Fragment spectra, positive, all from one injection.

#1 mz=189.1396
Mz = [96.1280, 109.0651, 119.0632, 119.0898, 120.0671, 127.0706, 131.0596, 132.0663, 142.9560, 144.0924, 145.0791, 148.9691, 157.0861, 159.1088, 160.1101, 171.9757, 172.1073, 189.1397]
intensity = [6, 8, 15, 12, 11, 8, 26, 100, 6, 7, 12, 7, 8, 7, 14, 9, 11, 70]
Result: Best ion formula, uncertain: C12H17N2+. This scan alone may not settle the call. RT = 204 s

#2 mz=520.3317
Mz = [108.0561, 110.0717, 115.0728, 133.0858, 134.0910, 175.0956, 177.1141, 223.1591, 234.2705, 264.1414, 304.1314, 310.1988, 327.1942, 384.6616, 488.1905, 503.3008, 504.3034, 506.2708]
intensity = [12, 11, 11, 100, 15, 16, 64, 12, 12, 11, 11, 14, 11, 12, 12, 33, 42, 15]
label = ["", "", "", "C6H13O3+", "", "C8H15O4+", "", "", "", "", "", "", "", "", "", "C22H47O12+ loss of NH3", "C21H46NO12+ loss of CH4", ""]
Result: Best ion formula, uncertain: C22H50NO12+. RT = 206 s

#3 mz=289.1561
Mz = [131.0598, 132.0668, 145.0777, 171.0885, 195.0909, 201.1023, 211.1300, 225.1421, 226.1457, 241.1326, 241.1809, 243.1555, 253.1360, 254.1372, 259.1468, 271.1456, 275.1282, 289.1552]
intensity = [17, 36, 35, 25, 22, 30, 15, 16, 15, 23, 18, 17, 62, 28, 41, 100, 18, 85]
label = ["C8H7N2+", "C5H10NO3+", "C9H9N2+", "", "C13H11N2+ loss of C3H10O3", "C12H13N2O+ loss of C4H8O2", "", "", "", "C15H17N2O+ loss of CH4O2", "", "", "C16H17N2O+ loss of 2 H2O", "", "C15H19N2O2+ loss of CH2O", "C16H19N2O2+ loss of H2O", "", "C16H21N2O3+ precursor"]
Result: Best ion formula, uncertain: C16H21N2O3+. This scan alone may not settle the call. RT = 151 s

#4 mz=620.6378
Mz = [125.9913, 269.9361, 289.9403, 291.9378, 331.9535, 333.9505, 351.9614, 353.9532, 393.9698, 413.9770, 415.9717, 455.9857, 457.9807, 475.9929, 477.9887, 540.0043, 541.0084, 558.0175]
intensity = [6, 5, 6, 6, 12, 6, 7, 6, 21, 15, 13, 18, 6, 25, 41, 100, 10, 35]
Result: Reads as inorganic or metal-containing ion. RT = 85 s

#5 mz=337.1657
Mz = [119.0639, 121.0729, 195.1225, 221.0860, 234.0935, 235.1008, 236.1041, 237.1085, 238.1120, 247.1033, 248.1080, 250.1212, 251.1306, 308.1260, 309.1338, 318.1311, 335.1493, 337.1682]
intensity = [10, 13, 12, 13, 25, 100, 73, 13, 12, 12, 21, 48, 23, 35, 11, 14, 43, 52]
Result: Precursor loses C2H4 to 309.1338. RT = 215 s

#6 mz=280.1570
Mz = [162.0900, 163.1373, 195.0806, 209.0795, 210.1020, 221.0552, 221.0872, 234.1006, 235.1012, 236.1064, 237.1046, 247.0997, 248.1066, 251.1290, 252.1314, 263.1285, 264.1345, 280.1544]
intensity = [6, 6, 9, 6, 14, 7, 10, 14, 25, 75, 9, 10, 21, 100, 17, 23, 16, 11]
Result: Tentative formulas, best first: C15H23ClN3+, score 0.49; C12H26NO4S+, score 0.25. Precursor loses C2H7N to 235.1012. RT = 152 s

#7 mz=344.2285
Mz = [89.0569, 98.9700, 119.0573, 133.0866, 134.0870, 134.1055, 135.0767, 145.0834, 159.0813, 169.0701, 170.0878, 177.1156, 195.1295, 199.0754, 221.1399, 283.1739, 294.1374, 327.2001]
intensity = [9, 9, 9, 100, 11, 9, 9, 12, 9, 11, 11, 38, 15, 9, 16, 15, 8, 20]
label = ["", "", "", "C6H13O3+", "", "", "", "", "C11H11O+", "C5H13O6+", "", "", "", "", "", "C12H27O7+ loss of C2H7NO", "", "C14H31O8+ loss of NH3"]
Result: Composition C14H34NO8+; not identified further. This scan alone may not settle the call. RT = 174 s

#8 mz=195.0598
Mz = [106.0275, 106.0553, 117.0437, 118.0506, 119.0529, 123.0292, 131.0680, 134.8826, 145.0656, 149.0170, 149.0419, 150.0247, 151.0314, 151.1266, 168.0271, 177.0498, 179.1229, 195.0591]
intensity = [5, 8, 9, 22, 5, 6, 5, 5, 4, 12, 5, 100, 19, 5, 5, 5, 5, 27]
label = ["C6H4NO+ loss of C3H7NS", "", "C7H5N2+ loss of C2H6OS", "", "", "", "", "", "", "C7H5N2S+ loss of C2H6O", "", "", "C7H7N2S+ loss of C2H4O", "", "", "C9H9N2S+ loss of H2O", "", "C9H11N2OS+ precursor"]
Result: Best ion formula, uncertain: C9H11N2OS+. This scan alone may not settle the call. RT = 67 s

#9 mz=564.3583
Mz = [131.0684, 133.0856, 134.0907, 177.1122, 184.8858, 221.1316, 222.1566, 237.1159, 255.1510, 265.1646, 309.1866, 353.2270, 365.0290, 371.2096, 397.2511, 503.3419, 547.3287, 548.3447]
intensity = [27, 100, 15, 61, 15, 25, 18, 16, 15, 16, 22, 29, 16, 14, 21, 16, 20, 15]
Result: [M+NH4]+ of C24H50O13; a weak lead is dodecaethylene glycol, OCCOCCOCCOCCOCCOCCOCCOCCOCCOCCOCCOCCO or something close to it. RT = 212 s

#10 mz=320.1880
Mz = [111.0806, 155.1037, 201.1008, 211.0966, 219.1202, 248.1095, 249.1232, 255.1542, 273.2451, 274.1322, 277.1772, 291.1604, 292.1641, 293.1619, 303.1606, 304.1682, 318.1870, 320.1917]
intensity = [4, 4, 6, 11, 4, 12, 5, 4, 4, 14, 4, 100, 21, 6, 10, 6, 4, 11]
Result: Tentative formulas, best first: C18H26NO4+, score 0.20. RT = 178 s

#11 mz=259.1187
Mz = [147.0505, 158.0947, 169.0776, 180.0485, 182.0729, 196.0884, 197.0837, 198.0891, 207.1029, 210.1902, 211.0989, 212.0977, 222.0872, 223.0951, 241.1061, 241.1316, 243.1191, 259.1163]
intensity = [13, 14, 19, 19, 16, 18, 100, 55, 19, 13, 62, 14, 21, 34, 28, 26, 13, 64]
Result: Tentative formulas, best first: C13H15N4O2+, score 0.24. RT = 115 s

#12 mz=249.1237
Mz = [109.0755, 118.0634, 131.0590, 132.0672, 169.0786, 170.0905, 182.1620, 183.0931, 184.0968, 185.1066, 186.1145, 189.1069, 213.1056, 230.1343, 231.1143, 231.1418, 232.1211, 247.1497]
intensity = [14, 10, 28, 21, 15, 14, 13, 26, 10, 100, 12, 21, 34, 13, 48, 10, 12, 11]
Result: Tentative formulas, best first: C10H21N2O3S+, score 0.54. If right, neutral C10H20N2O3S, [M+H]+. If C10H21N2O3S+: main product ions: 231.1143 C10H19N2O2S+, 213.1056 C10H17N2OS+, 189.1069 C8H17N2OS+, 186.1145 C9H16NO3+, 183.0931 C9H15N2S+, 169.0786 C8H13N2S+, 132.0672 C5H10NO3+, 131.0590 C8H7N2+, 118.0634 C8H8N+, 109.0755 C6H9N2+. Precursor loses H2O to 231.1143, 2 H2O to 213.1056. RT = 95 s

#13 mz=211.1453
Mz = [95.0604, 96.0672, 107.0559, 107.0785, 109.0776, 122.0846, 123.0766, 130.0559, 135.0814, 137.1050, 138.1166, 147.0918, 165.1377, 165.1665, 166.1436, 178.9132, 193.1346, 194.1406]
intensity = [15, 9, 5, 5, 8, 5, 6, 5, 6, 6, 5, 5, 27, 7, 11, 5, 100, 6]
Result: Tentative formulas, best first: C11H19N2O2+, score 0.72. If right, neutral C11H18N2O2, [M+H]+. If C11H19N2O2+: peaks explained: 193.1346 C11H17N2O+, 165.1377 C10H17N2+, 147.0918 C9H11N2+, 135.0814 C9H11O+, 109.0776 C6H9N2+, 95.0604 C5H7N2+. Precursor loses H2O to 193.1346. RT = 148 s

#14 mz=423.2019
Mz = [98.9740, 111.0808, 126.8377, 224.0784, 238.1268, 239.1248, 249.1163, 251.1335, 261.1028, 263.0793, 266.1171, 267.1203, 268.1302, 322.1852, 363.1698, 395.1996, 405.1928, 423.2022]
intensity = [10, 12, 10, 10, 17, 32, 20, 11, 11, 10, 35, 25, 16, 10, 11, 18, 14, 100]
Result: Precursor loses H2O to 405.1928. RT = 180 s

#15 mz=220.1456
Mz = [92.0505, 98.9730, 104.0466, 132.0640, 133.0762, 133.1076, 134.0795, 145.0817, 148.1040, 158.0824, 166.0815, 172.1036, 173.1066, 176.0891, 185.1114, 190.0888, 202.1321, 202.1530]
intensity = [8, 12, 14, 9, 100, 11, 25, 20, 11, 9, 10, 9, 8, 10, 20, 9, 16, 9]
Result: Best ion formula, uncertain: C12H18N3O+. This scan alone may not settle the call. RT = 44 s

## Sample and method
Mass spectrometer: impact
Method: injection 20 uL
Material: sea surface water
Extract: carbon solid-phase filter
Data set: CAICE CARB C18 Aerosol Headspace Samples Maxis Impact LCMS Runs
